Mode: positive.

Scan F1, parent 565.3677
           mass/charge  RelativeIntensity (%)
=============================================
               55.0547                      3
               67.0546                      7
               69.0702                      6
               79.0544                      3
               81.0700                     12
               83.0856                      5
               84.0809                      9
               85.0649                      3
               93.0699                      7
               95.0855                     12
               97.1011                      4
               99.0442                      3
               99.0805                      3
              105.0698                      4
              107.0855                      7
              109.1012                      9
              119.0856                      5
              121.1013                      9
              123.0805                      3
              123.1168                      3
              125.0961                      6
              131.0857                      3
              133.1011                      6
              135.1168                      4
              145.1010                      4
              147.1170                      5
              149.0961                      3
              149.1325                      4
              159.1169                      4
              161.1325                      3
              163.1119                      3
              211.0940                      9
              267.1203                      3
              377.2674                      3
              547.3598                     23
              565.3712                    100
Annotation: Ranked ion formulas (unconfirmed): C27H53N2O10+, score 0.52. If right, neutral C27H52N2O10, [M+H]+. Under C27H53N2O10+: peaks explained: 547.3598 C27H51N2O9+, 267.1203 C9H19N2O7+, 163.1119 C11H15O+, 161.1325 C12H17+, 159.1169 C12H15+, 149.1325 C11H17+, 149.0961 C10H13O+, 131.0857 C10H11+, 123.1168 C9H15+, 119.0856 C9H11+, 109.1012 C8H13+, 107.0855 C8H11+, 105.0698 C8H9+, 99.0805 C6H11O+, 99.0442 C5H7O2+, 97.1011 C7H13+, 95.0855 C7H11+, 93.0699 C7H9+, 85.0649 C5H9O+, 84.0809 C5H10N+, 83.0856 C6H11+, 81.0700 C6H9+, 79.0544 C6H7+, 69.0702 C5H9+, 67.0546 C5H7+, 55.0547 C4H7+. Losses from the precursor: H2O to 547.3598. RT = 5.4 min

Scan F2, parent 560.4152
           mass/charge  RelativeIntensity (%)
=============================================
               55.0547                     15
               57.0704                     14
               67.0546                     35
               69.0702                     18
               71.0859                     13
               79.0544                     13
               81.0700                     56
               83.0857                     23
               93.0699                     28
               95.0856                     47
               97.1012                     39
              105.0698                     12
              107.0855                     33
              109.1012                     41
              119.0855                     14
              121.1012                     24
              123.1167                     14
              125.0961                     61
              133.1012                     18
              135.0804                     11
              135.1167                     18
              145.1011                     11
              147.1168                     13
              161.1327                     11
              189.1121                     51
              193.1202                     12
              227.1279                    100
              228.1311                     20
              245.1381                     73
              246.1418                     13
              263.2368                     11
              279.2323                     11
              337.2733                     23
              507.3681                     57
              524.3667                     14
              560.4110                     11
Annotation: Tentative composition C30H58NO8+. RT = 5.4 min.
Fragment ions: 560.4110: C30H58NO8+ (precursor); 507.3681: C30H51O6+; 337.2733: C21H37O3+; 279.2323: C18H31O2+; 263.2368: C18H31O+; 245.1381: C12H21O5+; 227.1279: C12H19O4+; 189.1121: C9H17O4+; 161.1327: C12H17+; 135.0804: C9H11O+; 123.1167: C9H15+; 119.0855: C9H11+; 109.1012: C8H13+; 107.0855: C8H11+; 105.0698: C8H9+; 97.1012: C7H13+; 95.0856: C7H11+; 93.0699: C7H9+; 83.0857: C6H11+; 81.0700: C6H9+; 79.0544: C6H7+; 71.0859: C5H11+; 69.0702: C5H9+; 67.0546: C5H7+; 57.0704: C4H9+; 55.0547: C4H7+

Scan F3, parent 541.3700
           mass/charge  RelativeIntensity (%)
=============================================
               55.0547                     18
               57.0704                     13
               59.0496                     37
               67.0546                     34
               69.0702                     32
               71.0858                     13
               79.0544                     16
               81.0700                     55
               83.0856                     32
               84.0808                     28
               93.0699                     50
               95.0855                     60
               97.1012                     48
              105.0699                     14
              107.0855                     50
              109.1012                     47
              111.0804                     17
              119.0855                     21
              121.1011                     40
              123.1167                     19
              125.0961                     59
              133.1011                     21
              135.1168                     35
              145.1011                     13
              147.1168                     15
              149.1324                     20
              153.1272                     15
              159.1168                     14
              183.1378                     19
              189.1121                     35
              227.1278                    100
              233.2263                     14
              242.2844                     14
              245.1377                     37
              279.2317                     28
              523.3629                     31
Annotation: Ranked ion formulas (unconfirmed): C25H53N2O10+, score 0.08. Low-mass fragments fit 159.1168 C12H15+, 149.1324 C11H17+, 123.1167 C9H15+, 119.0855 C9H11+, 109.1012 C8H13+, 107.0855 C8H11+, 105.0699 C8H9+, 97.1012 C7H13+, 95.0855 C7H11+, 93.0699 C7H9+, 84.0808 C5H10N+, 83.0856 C6H11+, 81.0700 C6H9+, 79.0544 C6H7+, 71.0858 C5H11+, 69.0702 C5H9+, 67.0546 C5H7+, 59.0496 C3H7O+, 57.0704 C4H9+, 55.0547 C4H7+. Often a marker: 84.0808 (lysine or pipecolate immonium); isomers are possible. RT = 5.5 min

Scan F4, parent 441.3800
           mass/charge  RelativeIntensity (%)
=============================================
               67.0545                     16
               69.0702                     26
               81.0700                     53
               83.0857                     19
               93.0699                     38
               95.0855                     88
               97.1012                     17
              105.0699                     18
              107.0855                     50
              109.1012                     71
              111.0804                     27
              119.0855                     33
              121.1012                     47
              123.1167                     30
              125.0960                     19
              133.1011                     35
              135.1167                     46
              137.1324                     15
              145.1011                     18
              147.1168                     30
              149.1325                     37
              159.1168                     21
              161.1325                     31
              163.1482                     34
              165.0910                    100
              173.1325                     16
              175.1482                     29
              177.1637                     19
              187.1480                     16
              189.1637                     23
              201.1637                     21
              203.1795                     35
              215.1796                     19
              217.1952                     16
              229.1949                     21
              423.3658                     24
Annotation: [M+H]+ of C24H48N4O3; probably CCCCCCCCCCCCCCCCCC(=O)NC(CCCN=C(N)N)C(=O)O or a near isomer. Class: Carboxylic acids and derivatives. A better scan would help confirm this. (p = 0.79). RT = 5.5 min.
Fragment ions: 229.1949: C17H25+; 217.1952: C16H25+; 215.1796: C16H23+; 203.1795: C15H23+; 201.1637: C15H21+; 189.1637: C14H21+; 187.1480: C14H19+; 177.1637: C13H21+; 175.1482: C13H19+; 173.1325: C13H17+; 165.0910: C10H13O2+; 163.1482: C12H19+; 161.1325: C12H17+; 159.1168: C12H15+; 149.1325: C11H17+; 137.1324: C10H17+; 123.1167: C9H15+; 119.0855: C9H11+; 111.0804: C7H11O+; 109.1012: C8H13+; 107.0855: C8H11+; 105.0699: C8H9+; 97.1012: C7H13+; 95.0855: C7H11+; 93.0699: C7H9+; 83.0857: C6H11+; 81.0700: C6H9+; 69.0702: C5H9+; 67.0545: C5H7+
Structure candidates for C24H48N4O3 [M+H]+, most likely first: CCCCCCCCCCCCCCCCCC(=O)NC(CCCN=C(N)N)C(=O)O: 29%; none of these: 71%

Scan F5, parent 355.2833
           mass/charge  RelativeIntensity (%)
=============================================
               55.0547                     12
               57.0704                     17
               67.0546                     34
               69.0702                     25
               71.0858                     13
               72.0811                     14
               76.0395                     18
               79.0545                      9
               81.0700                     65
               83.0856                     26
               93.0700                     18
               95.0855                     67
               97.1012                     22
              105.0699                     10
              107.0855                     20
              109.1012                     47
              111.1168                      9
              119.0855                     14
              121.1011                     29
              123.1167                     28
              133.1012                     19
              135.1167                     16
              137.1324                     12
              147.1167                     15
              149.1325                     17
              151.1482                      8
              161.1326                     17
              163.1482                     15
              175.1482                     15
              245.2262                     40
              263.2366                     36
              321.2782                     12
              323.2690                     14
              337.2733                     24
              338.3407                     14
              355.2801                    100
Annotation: Losses from the precursor: H2O to 337.2733. Low-mass fragments fit 163.1482 C12H19+, 151.1482 C11H19+, 149.1325 C11H17+, 137.1324 C10H17+, 123.1167 C9H15+, 119.0855 C9H11+, 111.1168 C8H15+, 109.1012 C8H13+, 107.0855 C8H11+, 105.0699 C8H9+, 97.1012 C7H13+, 95.0855 C7H11+, 93.0700 C7H9+, 83.0856 C6H11+, 81.0700 C6H9+, 79.0545 C6H7+, 76.0395 C2H6NO2+, 72.0811 C4H10N+, 71.0858 C5H11+, 69.0702 C5H9+, 67.0546 C5H7+, 57.0704 C4H9+, 55.0547 C4H7+. RT = 5.5 min

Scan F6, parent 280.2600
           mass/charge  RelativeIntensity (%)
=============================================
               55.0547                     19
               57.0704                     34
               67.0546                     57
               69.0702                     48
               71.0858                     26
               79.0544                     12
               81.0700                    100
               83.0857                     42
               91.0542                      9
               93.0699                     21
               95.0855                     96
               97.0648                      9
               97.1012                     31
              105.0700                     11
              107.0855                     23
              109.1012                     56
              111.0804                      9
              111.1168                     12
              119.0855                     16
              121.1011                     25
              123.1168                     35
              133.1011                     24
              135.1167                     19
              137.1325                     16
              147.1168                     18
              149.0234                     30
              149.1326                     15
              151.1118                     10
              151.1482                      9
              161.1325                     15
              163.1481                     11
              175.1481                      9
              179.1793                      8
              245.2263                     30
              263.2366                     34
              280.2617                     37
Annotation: Low-mass fragments fit 79.0544 C6H7+, 71.0858 C5H11+, 69.0702 C5H9+, 67.0546 C5H7+, 57.0704 C4H9+, 55.0547 C4H7+. RT = 5.5 min

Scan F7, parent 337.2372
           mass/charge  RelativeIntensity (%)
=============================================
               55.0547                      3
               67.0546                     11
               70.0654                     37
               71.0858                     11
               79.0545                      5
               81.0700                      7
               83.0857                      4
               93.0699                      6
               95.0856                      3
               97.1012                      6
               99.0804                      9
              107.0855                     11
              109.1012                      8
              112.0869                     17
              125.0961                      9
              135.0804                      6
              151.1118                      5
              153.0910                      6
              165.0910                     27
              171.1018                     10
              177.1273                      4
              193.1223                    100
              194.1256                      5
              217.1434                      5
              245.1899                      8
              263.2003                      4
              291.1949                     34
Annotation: Losses from the precursor: C2H6O to 291.1949. Low-mass fragments fit 109.1012 C8H13+, 107.0855 C8H11+, 97.1012 C7H13+, 93.0699 C7H9+, 81.0700 C6H9+, 71.0858 C5H11+, 70.0654 C4H8N+, 67.0546 C5H7+. Often a marker: 70.0654 (proline immonium); isomers are possible. RT = 5.5 min

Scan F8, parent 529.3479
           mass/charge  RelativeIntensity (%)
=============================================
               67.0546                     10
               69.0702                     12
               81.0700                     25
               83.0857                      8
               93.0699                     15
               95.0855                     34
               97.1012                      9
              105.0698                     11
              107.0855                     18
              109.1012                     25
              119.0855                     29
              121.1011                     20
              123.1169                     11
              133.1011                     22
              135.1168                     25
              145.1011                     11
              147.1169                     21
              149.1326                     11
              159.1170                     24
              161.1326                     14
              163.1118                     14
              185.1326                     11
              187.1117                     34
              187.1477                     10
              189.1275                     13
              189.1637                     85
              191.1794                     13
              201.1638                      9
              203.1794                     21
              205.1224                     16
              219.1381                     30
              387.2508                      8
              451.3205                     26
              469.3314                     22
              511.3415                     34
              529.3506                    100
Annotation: Likely formula C30H50O6 ([M+Na]+, ion C30H50NaO6+). A better scan would help confirm this. (p = 0.74). RT = 5.6 min.
Fragment ions: 529.3506: C30H50NaO6+ (precursor); 511.3415: C30H48NaO5+; 219.1381: C14H19O2+; 205.1224: C13H17O2+; 203.1794: C15H23+; 201.1638: C15H21+; 191.1794: C14H23+; 189.1637: C14H21+; 189.1275: C13H17O+; 187.1477: C14H19+; 187.1117: C13H15O+; 185.1326: C14H17+; 163.1118: C11H15O+; 161.1326: C12H17+; 159.1170: C12H15+; 149.1326: C11H17+; 123.1169: C9H15+; 119.0855: C9H11+; 109.1012: C8H13+; 107.0855: C8H11+; 105.0698: C8H9+; 97.1012: C7H13+; 95.0855: C7H11+; 93.0699: C7H9+; 83.0857: C6H11+; 81.0700: C6H9+; 69.0702: C5H9+; 67.0546: C5H7+

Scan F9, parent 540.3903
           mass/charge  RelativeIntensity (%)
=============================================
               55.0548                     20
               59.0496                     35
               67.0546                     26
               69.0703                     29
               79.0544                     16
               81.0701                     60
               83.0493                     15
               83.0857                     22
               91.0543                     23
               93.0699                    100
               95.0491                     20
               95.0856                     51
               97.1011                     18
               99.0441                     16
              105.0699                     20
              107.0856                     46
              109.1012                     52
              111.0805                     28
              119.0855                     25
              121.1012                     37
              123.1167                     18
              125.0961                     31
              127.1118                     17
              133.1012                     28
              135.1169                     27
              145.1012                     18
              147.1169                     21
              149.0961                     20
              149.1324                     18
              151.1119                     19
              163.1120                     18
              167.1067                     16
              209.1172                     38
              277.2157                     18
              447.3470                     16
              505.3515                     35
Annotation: Tentative composition C30H54NO7+. (p = 0.56). RT = 5.6 min.
Fragment ions: 505.3515: C30H49O6+; 447.3470: C28H47O4+; 277.2157: C18H29O2+; 209.1172: C12H17O3+; 167.1067: C10H15O2+; 163.1120: C11H15O+; 151.1119: C10H15O+; 149.1324: C11H17+; 149.0961: C10H13O+; 127.1118: C8H15O+; 123.1167: C9H15+; 119.0855: C9H11+; 111.0805: C7H11O+; 109.1012: C8H13+; 107.0856: C8H11+; 105.0699: C8H9+; 99.0441: C5H7O2+; 97.1011: C7H13+; 95.0856: C7H11+; 95.0491: C6H7O+; 93.0699: C7H9+; 91.0543: C7H7+; 83.0857: C6H11+; 83.0493: C5H7O+; 81.0701: C6H9+; 79.0544: C6H7+; 69.0703: C5H9+; 67.0546: C5H7+; 59.0496: C3H7O+; 55.0548: C4H7+

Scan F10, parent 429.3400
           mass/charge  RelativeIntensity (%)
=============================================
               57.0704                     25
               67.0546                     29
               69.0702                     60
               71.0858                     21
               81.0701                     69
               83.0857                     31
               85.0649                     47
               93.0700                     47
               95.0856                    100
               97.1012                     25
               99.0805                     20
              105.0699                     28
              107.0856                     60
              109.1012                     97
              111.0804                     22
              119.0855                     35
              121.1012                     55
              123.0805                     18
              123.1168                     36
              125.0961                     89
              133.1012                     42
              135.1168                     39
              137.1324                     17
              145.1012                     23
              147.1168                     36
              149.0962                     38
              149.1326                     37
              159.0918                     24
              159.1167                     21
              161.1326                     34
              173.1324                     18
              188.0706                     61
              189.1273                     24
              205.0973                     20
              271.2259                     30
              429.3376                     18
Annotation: Ranked ion formulas (unconfirmed): C25H49O3S+, score 0.26. Low-mass fragments fit 173.1324 C13H17+, 161.1326 C12H17+, 159.1167 C12H15+, 159.0918 C10H11N2+, 149.1326 C11H17+, 137.1324 C10H17+, 123.1168 C9H15+, 119.0855 C9H11+, 109.1012 C8H13+, 107.0856 C8H11+, 105.0699 C8H9+, 97.1012 C7H13+, 95.0856 C7H11+, 93.0700 C7H9+, 83.0857 C6H11+, 81.0701 C6H9+, 71.0858 C5H11+, 69.0702 C5H9+, 67.0546 C5H7+, 57.0704 C4H9+. Often a marker: 159.0918 (tryptophan immonium); isomers are possible. RT = 5.6 min

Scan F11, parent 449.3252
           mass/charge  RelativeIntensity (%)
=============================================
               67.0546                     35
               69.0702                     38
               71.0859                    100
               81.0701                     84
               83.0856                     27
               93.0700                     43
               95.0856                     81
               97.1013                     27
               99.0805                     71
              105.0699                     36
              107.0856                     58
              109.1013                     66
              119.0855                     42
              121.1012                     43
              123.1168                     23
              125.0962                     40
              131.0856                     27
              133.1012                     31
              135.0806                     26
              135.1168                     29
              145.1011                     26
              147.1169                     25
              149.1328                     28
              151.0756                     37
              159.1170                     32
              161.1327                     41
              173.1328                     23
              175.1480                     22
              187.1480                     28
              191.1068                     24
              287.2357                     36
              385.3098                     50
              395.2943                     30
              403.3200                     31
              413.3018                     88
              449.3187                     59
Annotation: Losses from the precursor: CH2O2 to 403.3200, 3 H2O to 395.2943, CH2O2 + H2O to 385.3098. Low-mass fragments fit 173.1328 C13H17+, 161.1327 C12H17+, 159.1170 C12H15+, 149.1328 C11H17+, 131.0856 C10H11+, 123.1168 C9H15+, 119.0855 C9H11+, 109.1013 C8H13+, 107.0856 C8H11+, 105.0699 C8H9+, 97.1013 C7H13+, 95.0856 C7H11+, 93.0700 C7H9+, 83.0856 C6H11+, 81.0701 C6H9+, 71.0859 C5H11+, 69.0702 C5H9+, 67.0546 C5H7+. RT = 5.6 min

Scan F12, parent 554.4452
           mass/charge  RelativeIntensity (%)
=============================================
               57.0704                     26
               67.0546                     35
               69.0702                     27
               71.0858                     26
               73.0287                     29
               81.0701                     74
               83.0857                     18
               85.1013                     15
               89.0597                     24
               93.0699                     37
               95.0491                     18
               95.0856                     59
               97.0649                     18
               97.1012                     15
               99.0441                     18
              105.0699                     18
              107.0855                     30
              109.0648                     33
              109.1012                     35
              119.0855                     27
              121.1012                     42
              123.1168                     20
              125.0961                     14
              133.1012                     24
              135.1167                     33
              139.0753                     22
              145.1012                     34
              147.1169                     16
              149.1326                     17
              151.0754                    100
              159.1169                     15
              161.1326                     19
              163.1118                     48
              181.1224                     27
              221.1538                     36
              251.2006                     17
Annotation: Tentative composition C32H60NO6+. A better scan would help confirm this. (p = 0.74). RT = 5.6 min.
Fragment ions: 251.2006: C16H27O2+; 221.1538: C14H21O2+; 181.1224: C11H17O2+; 163.1118: C11H15O+; 161.1326: C12H17+; 159.1169: C12H15+; 151.0754: C9H11O2+; 149.1326: C11H17+; 139.0753: C8H11O2+; 123.1168: C9H15+; 119.0855: C9H11+; 109.1012: C8H13+; 109.0648: C7H9O+; 107.0855: C8H11+; 105.0699: C8H9+; 99.0441: C5H7O2+; 97.1012: C7H13+; 97.0649: C6H9O+; 95.0856: C7H11+; 95.0491: C6H7O+; 93.0699: C7H9+; 85.1013: C6H13+; 83.0857: C6H11+; 81.0701: C6H9+; 73.0287: C3H5O2+; 71.0858: C5H11+; 69.0702: C5H9+; 67.0546: C5H7+; 57.0704: C4H9+

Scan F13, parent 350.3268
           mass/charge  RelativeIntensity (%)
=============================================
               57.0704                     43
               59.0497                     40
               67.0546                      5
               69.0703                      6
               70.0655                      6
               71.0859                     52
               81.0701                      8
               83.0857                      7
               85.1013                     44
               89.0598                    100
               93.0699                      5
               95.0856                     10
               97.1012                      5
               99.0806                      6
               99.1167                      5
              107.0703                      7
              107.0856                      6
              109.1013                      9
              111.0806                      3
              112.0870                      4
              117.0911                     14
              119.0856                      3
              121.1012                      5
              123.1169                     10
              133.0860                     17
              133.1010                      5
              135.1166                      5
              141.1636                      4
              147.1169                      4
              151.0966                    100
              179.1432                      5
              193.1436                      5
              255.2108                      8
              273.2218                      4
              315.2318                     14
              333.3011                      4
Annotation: Tentatively 2-[2-(2-tridecoxyethoxy)ethoxy]ethanol, CCCCCCCCCCCCCOCCOCCOCCO or a related isomer (C19H40O4, [M+NH4]+). Class: Organooxygen compounds. (p = 0.54). RT = 5.6 min.
Fragment ions: 193.1436: C9H21O4+; 179.1432: C12H19O+; 151.0966: C6H15O4+; 123.1169: C9H15+; 117.0911: C6H13O2+; 109.1013: C8H13+; 107.0856: C8H11+; 107.0703: C4H11O3+; 99.1167: C7H15+; 99.0806: C6H11O+; 97.1012: C7H13+; 95.0856: C7H11+; 93.0699: C7H9+; 85.1013: C6H13+; 83.0857: C6H11+; 81.0701: C6H9+; 71.0859: C5H11+; 69.0703: C5H9+; 67.0546: C5H7+; 59.0497: C3H7O+; 57.0704: C4H9+
Structure candidates for C19H40O4 [M+NH4]+, most likely first: 2-[2-(2-tridecoxyethoxy)ethoxy]ethanol, CCCCCCCCCCCCCOCCOCCOCCO: 54%; 2-[2-[2-(11-methyldodecoxy)ethoxy]ethoxy]ethanol, CC(C)CCCCCCCCCCOCCOCCOCCO: 7%; none of these: 39%

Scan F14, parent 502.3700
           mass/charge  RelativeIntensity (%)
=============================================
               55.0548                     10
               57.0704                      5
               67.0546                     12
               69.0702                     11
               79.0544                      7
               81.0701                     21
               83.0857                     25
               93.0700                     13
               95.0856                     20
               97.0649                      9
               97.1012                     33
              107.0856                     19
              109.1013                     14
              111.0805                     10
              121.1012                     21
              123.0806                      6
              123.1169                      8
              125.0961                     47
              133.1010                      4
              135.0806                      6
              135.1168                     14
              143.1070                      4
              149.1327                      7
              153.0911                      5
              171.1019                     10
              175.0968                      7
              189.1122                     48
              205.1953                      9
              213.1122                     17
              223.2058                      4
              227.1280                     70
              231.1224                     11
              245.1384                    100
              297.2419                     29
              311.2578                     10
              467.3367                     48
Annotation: Ranked ion formulas (unconfirmed): C27H52NO7+, score 0.24. Low-mass fragments fit 149.1327 C11H17+, 123.1169 C9H15+, 109.1013 C8H13+, 107.0856 C8H11+, 97.1012 C7H13+, 95.0856 C7H11+, 93.0700 C7H9+, 83.0857 C6H11+, 81.0701 C6H9+, 79.0544 C6H7+, 69.0702 C5H9+, 67.0546 C5H7+, 55.0548 C4H7+. RT = 5.6 min

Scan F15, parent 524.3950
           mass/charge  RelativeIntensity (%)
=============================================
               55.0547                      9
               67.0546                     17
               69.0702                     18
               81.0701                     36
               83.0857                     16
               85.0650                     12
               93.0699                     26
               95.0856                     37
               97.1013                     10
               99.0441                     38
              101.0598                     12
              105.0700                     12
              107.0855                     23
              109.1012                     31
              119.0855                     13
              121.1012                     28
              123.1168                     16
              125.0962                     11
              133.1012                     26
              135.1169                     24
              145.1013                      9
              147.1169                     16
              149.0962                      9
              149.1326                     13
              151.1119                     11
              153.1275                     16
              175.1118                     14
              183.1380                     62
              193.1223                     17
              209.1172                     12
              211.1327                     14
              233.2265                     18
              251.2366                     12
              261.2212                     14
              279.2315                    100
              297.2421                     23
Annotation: Tentative composition C30H54NO6+. Another ion of the same compound would help confirm this. (p = 0.68). RT = 5.6 min.
Fragment ions: 297.2421: C18H33O3+; 279.2315: C18H31O2+; 261.2212: C18H29O+; 251.2366: C17H31O+; 233.2265: C17H29+; 211.1327: C12H19O3+; 209.1172: C12H17O3+; 193.1223: C12H17O2+; 183.1380: C11H19O2+; 175.1118: C12H15O+; 153.1275: C10H17O+; 151.1119: C10H15O+; 149.1326: C11H17+; 149.0962: C10H13O+; 123.1168: C9H15+; 119.0855: C9H11+; 109.1012: C8H13+; 107.0855: C8H11+; 105.0700: C8H9+; 101.0598: C5H9O2+; 99.0441: C5H7O2+; 97.1013: C7H13+; 95.0856: C7H11+; 93.0699: C7H9+; 85.0650: C5H9O+; 83.0857: C6H11+; 81.0701: C6H9+; 69.0702: C5H9+; 67.0546: C5H7+; 55.0547: C4H7+

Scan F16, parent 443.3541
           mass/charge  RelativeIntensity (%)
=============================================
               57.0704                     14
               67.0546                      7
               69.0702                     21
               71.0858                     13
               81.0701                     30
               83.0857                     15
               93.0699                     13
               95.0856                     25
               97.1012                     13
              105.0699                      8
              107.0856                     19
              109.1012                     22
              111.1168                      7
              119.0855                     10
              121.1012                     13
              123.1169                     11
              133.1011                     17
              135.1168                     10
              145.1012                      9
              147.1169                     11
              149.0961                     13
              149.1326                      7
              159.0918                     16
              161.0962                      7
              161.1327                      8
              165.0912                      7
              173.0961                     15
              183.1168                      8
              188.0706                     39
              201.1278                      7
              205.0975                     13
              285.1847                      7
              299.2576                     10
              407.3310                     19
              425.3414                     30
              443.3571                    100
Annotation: Low-mass fragments fit 161.1327 C12H17+, 159.0918 C10H11N2+, 149.1326 C11H17+, 123.1169 C9H15+, 119.0855 C9H11+, 111.1168 C8H15+, 109.1012 C8H13+, 107.0856 C8H11+, 105.0699 C8H9+, 97.1012 C7H13+, 95.0856 C7H11+, 93.0699 C7H9+, 83.0857 C6H11+, 81.0701 C6H9+, 71.0858 C5H11+, 69.0702 C5H9+, 67.0546 C5H7+, 57.0704 C4H9+. Often a marker: 159.0918 (tryptophan immonium); isomers are possible. RT = 5.6 min

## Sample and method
Organism: Homo sapiens
Instrument: Q Exactive
Sample metadata: clinical group: healthy; method: C18 positive ESI, Q Exactive; extract: ethanol-water (9:1); material: feces
Project: Amerindians UrbanizationGradient
Tags: feces, urine, skin, urban
